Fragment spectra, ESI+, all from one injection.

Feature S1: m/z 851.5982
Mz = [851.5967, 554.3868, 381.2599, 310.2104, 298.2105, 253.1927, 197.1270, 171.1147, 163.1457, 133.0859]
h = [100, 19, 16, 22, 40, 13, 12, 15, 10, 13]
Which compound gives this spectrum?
No confident formula. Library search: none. tR 331 s.

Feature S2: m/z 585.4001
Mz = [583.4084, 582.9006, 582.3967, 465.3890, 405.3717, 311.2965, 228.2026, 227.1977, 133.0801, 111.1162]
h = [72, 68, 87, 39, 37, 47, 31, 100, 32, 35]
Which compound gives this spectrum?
By mass alone: 111.1162 C8H15+. No confident formula. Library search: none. tR 512 s.

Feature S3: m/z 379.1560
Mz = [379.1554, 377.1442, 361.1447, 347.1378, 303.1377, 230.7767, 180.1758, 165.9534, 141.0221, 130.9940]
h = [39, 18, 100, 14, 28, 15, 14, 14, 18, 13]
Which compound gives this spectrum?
Mass differences fit H2O to 361.1447. No confident formula. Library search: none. tR 135 s.

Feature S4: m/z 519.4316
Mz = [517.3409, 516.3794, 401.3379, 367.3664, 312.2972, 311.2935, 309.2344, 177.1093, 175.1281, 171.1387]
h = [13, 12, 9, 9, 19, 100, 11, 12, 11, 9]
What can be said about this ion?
By mass alone: 171.1387 C10H19O2+. No confident formula. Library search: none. tR 515 s.

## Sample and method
Organism or sample type: Homo sapiens
Instrument: maXis
Study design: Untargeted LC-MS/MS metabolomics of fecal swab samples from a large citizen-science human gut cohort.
Material: feces
Clinical group: unhealthy (not otherwise specified)
Extract: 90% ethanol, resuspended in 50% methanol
Study: AmericanGut3K dataset
